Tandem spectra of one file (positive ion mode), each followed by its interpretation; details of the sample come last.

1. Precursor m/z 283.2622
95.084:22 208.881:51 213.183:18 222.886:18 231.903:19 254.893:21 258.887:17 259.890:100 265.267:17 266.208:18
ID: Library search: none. No formula scored well. Retention time: 700 s.

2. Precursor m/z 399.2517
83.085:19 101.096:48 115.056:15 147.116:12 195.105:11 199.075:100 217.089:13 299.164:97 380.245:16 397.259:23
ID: Tentatively Tri(butoxyethyl)phosphate, CCCCOCCOP(=O)(OCCOCCCC)OCCOCCCC (C18H39O7P, [M+H]+). Retention time: 707 s.

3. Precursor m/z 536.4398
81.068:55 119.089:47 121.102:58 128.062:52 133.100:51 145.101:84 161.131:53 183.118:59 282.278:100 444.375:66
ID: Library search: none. No formula scored well. By mass alone: 145.101 C11H13+, 133.100 C10H13+. Retention time: 717 s.

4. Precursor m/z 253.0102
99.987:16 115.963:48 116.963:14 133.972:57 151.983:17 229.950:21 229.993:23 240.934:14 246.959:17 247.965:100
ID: Likely inorganic or metal-containing ion. Retention time: 763 s.

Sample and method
Organism: Homo sapiens
MS platform: maXis
Study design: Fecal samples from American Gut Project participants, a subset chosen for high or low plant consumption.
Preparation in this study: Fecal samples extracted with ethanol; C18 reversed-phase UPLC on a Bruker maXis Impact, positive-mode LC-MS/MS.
Method: C18 RP-UPLC, Bruker maXis Impact, positive mode
Extract: ethanol
Material: feces
Project: AGP high/low plant consumption subset
Accession: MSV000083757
